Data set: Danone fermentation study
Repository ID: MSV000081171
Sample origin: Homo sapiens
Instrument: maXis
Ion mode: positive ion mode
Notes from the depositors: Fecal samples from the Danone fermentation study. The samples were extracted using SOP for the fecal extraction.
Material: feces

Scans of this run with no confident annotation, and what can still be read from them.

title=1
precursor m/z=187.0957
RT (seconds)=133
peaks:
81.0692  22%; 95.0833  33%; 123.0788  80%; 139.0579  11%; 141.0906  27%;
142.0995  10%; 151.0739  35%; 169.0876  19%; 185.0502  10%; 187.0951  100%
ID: Composition C9H15O4+; not identified further. A better scan would help confirm this.

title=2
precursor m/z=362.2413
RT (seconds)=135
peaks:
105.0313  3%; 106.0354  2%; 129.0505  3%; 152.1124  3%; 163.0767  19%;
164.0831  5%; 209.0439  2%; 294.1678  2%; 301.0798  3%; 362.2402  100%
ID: Tentative composition C18H33N3NaO3+. This ion alone may not settle the call.

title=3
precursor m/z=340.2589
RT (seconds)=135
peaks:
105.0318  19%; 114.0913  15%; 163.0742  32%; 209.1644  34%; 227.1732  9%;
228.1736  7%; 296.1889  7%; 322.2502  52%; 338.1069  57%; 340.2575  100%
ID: Tentative composition C18H34N3O3+. A better scan would help confirm this. Confidence 0.73.
Candidates for C18H33N3O3 [M+H]+, with the chance of each: 27% O=C1CCCCCNC(=O)CCCCCNC(=O)CCCCCN1; 73% not listed
Annotated peaks: 105.0318: C5H3N3+•; 114.0913: C6H12NO+; 163.0742: C10H11O2+; 209.1644: C12H21N2O+; 228.1736: C16H22N+; 322.2502: C18H32N3O2+; 340.2575: C18H34N3O3+ precursor

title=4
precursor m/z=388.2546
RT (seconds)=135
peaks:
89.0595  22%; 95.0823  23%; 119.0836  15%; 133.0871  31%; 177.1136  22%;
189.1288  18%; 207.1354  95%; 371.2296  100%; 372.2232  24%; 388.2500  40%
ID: Tentative composition C16H38NO9+. A better scan would help confirm this.

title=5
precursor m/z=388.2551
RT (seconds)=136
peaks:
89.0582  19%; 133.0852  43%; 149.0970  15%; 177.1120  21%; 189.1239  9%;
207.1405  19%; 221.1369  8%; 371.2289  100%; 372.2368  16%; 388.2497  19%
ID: Likely Octaethylene glycol, OCCOCCOCCOCCOCCOCCOCCOCCO (C16H34O9, [M+NH4]+). A better scan would help confirm this. Confidence 0.78.
Candidates for C16H34O9 [M+NH4]+, with the chance of each: 78% Octaethylene glycol, OCCOCCOCCOCCOCCOCCOCCOCCO; 22% not listed
Annotated peaks: 133.0852: C6H13O3+ from *CCOCCOCCO; 177.1120: C8H17O4+ from *CCOCCOCCOCCO; 371.2289: C16H35O9+; 388.2497: C16H38NO9+ precursor

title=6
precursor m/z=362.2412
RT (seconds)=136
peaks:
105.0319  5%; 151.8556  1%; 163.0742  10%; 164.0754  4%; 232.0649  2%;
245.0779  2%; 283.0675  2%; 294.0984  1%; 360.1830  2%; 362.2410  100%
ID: Tentative composition C18H33N3NaO3+. This ion alone may not settle the call.

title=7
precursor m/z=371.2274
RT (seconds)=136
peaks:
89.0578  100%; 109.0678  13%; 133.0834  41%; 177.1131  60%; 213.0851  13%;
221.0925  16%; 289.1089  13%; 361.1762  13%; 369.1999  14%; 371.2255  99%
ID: Composition C16H35O9+; not identified further. A better scan would help confirm this. Some main peaks are unassigned, so the spectrum may be mixed.

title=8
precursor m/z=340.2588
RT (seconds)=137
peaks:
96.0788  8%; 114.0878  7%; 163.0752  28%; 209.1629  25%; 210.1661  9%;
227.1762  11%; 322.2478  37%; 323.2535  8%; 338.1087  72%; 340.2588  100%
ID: Tentative composition C18H34N3O3+. A better scan would help confirm this.

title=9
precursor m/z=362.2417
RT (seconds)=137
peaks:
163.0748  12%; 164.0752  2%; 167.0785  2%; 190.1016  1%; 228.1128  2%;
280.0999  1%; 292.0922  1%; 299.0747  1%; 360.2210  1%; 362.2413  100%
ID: Tentative composition C18H33N3NaO3+. This ion alone may not settle the call. Confidence 0.73.
Annotated peaks: 163.0748: C10H11O2+; 167.0785: C6H12N2NaO2+; 362.2413: C18H33N3NaO3+ precursor

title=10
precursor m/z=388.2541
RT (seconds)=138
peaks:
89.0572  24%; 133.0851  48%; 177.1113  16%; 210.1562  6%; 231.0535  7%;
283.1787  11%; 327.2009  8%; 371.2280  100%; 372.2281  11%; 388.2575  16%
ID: Likely Octaethylene glycol, OCCOCCOCCOCCOCCOCCOCCOCCO (C16H34O9, [M+NH4]+). A better scan would help confirm this. Confidence 0.78.
Candidates for C16H34O9 [M+NH4]+, with the chance of each: 78% Octaethylene glycol, OCCOCCOCCOCCOCCOCCOCCOCCO; 22% not listed
Annotated peaks: 133.0851: C6H13O3+ from *CCOCCOCCO; 177.1113: C8H17O4+ from *CCOCCOCCOCCO; 283.1787: C15H25NO4+•; 327.2009: C14H31O8+ from *OCCOCCOCCOCCOCCOCCOCCO; 371.2280: C16H35O9+; 388.2575: C16H38NO9+ precursor

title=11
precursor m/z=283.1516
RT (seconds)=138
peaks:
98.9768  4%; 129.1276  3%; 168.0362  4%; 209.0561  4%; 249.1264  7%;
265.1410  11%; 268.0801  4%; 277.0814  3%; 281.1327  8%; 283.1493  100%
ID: Losses from the precursor: H2O to 265.1410. Fragments with one fitting formula: 129.1276 C8H17O+. No formula scored well. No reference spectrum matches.

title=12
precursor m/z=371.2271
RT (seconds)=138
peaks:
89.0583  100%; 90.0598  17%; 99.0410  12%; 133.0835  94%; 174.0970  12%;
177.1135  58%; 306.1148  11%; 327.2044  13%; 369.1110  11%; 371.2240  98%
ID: No formula scored well. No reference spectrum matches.

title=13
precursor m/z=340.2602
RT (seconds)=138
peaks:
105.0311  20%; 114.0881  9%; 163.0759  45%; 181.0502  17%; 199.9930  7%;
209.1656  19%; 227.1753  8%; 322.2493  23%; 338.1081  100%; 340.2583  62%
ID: Tentative composition C18H34N3O3+. A better scan would help confirm this.

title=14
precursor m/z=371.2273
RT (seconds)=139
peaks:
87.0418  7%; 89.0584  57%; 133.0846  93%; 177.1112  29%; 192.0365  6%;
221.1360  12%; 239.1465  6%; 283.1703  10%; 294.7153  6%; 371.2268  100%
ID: Tentative composition C16H35O9+.

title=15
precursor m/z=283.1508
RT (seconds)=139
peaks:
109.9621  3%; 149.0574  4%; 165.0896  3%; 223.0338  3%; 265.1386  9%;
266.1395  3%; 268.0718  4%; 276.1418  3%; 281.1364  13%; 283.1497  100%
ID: No formula scored well. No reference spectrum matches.

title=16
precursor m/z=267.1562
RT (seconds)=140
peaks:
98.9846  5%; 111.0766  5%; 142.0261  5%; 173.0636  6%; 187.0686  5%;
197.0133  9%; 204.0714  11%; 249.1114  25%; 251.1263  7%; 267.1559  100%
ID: Tentative composition C13H24NaO4+. The call may need more than this one scan.

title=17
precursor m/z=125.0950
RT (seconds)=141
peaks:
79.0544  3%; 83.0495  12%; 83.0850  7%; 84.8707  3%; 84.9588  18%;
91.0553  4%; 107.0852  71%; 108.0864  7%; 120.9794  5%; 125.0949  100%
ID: Likely formula C8H12O ([M+H]+, ion C8H13O+). Likely class: Organooxygen compounds. Confidence 0.88.
Candidates for C8H12O [M+H]+, with the chance of each: 12% 3,6-dimethylcyclohex-3-en-1-one, CC1=CCC(C)C(=O)C1; 12% 6-Methyl-3,5-heptadien-2-one, CC(=O)C=CC=C(C)C; 5% 4,6-dimethylcyclohex-3-en-1-one, CC1=CCC(=O)C(C)C1; 3% 3,5,5-trimethyl-2-cyclopenten-1-one, CC1=CC(=O)C(C)(C)C1; 68% not listed
Annotated peaks: 79.0544: C6H7+; 83.0495: C5H7O+; 83.0850: C6H11+; 107.0852: C8H11+; 125.0949: C8H13O+ precursor

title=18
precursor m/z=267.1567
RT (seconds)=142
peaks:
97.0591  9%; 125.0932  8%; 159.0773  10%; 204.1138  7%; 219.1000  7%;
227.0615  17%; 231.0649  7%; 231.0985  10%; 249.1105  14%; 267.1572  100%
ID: Tentative composition C13H24NaO4+. A better scan would help confirm this.

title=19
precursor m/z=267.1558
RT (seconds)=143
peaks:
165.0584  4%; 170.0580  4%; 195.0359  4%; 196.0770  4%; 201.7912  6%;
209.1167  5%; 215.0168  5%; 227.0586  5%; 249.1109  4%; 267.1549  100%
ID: Tentative composition C13H24NaO4+. A better scan would help confirm this.

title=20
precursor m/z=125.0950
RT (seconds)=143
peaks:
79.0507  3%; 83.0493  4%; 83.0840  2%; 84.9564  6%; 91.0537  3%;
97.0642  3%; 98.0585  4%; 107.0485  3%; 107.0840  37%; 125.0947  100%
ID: Losses from the precursor: H2O to 107.0840. Fragments with one fitting formula: 83.0493 C5H7O+. No formula scored well. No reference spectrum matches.

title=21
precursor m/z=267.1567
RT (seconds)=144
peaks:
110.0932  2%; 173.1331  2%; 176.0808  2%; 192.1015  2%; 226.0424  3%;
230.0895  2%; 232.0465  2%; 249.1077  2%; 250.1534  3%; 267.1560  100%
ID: Tentative composition C13H24NaO4+. A better scan would help confirm this.

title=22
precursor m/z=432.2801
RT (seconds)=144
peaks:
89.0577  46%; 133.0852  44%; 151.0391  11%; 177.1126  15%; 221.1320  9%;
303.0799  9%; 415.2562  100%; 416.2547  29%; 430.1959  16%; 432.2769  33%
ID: No formula scored well. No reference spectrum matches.

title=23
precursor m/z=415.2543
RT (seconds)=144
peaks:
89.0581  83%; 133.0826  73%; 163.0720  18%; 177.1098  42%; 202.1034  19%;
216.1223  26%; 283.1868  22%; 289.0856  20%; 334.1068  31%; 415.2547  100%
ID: Composition C18H39O10+; not identified further. A better scan would help confirm this. Some main peaks are unassigned, so the spectrum may be mixed.

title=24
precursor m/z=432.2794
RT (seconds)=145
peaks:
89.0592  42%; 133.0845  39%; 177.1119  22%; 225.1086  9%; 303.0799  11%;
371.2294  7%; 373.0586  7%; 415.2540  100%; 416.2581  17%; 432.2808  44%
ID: Tentative composition C18H42NO10+. This ion alone may not settle the call. Confidence 0.89.
Annotated peaks: 89.0592: C4H9O2+; 177.1119: C8H17O4+; 415.2540: C18H39O10+; 432.2808: C18H42NO10+ precursor

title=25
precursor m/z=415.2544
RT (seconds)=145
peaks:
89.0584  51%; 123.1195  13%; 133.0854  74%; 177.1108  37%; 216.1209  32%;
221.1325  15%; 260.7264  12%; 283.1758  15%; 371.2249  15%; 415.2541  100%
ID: Likely Nonaethylene glycol, OCCOCCOCCOCCOCCOCCOCCOCCOCCO (C18H38O10, [M+H]+).

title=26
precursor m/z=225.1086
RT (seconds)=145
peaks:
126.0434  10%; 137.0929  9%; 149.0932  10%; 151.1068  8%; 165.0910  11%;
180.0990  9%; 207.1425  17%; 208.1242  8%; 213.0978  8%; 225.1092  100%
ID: Tentative composition C10H18NaO4+. A better scan would help confirm this.

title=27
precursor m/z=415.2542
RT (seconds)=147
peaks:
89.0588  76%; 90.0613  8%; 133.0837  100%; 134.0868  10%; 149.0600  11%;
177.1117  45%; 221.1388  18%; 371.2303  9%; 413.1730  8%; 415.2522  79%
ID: Composition C18H39O10+; not identified further. Likely class: Organooxygen compounds. A better scan would help confirm this. Confidence 0.98.
Annotated peaks: 89.0588: C4H9O2+; 149.0600: C9H9O2+; 177.1117: C8H17O4+; 221.1388: C10H21O5+; 415.2522: C18H39O10+ precursor

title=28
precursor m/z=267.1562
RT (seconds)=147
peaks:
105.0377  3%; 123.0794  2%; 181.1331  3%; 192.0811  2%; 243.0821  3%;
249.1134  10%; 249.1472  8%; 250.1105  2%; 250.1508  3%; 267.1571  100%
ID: Tentative composition C13H24NaO4+. A better scan would help confirm this.

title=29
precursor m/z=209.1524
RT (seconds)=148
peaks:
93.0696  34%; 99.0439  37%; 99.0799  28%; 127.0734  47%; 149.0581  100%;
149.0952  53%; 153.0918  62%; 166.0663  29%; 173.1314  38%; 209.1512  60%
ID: Composition C13H21O2+; not identified further. A better scan would help confirm this.

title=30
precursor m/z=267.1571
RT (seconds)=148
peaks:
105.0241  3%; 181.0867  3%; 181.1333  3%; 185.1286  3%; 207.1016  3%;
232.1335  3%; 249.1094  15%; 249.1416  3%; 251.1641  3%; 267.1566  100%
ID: Tentative composition C13H24NaO4+. A better scan would help confirm this.
